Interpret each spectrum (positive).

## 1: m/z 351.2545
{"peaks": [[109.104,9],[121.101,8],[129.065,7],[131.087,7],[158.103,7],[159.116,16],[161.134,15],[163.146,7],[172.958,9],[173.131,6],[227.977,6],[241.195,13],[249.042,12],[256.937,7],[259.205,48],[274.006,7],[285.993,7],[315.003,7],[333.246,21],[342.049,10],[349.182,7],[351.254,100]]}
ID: A weak lead: MG 18:4, C21H34O4, [M+H]+. Eluted at 6.2 min.

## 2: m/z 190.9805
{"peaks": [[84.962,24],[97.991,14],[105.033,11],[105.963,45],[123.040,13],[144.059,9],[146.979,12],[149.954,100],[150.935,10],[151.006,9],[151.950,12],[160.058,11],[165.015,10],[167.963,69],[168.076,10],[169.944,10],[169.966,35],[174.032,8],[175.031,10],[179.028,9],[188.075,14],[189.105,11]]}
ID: Likely inorganic or metal-containing ion. This scan alone may not settle the call. Eluted at 6.4 min.

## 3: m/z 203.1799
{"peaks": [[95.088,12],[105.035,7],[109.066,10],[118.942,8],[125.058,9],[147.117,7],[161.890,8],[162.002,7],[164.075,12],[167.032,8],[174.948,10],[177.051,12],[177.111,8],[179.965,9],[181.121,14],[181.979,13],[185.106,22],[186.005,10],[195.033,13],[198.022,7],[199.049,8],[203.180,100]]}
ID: Best ion formula, uncertain: C15H23+. This scan alone may not settle the call. Much of the strong signal is not assigned to this ion. Eluted at 6.9 min.

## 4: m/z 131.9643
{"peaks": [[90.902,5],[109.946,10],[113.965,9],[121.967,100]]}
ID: Likely inorganic or metal-containing ion. This scan alone may not settle the call. Eluted at 7.7 min.

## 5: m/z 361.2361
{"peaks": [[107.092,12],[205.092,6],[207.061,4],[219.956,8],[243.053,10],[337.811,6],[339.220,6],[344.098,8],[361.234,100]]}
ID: Best ion formula, uncertain: C20H34NaO4+. This scan alone may not settle the call. Eluted at 7.8 min.

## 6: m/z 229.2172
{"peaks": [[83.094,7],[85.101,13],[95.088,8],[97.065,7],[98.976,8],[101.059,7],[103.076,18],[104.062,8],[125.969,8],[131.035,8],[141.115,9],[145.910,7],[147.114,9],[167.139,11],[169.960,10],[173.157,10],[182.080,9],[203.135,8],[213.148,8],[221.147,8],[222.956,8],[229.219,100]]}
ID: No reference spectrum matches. No confident formula. Eluted at 9.0 min.

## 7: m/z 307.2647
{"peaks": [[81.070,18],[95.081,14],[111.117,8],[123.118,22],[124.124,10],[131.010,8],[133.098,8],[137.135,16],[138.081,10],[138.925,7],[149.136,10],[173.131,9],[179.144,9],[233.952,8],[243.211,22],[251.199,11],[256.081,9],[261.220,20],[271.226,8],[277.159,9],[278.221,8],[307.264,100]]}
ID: A weak lead: FA 18:3 ethyl ester, C20H34O2, [M+H]+. Eluted at 9.3 min.

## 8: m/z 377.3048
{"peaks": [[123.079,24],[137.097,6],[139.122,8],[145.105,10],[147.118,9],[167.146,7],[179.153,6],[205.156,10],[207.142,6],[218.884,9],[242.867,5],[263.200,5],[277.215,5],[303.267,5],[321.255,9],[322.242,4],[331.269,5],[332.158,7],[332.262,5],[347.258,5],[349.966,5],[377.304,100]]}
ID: Best ion formula, uncertain: C24H41O3+. Eluted at 10.4 min.

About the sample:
Organism or sample type: Citrus sinensis
Mass spectrometer: maXis 4G
Study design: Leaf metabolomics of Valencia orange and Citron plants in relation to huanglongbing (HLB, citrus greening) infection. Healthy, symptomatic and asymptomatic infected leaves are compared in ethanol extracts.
Extract: ethanol
Strain: Valencia orange
Material: leaf
Dataset: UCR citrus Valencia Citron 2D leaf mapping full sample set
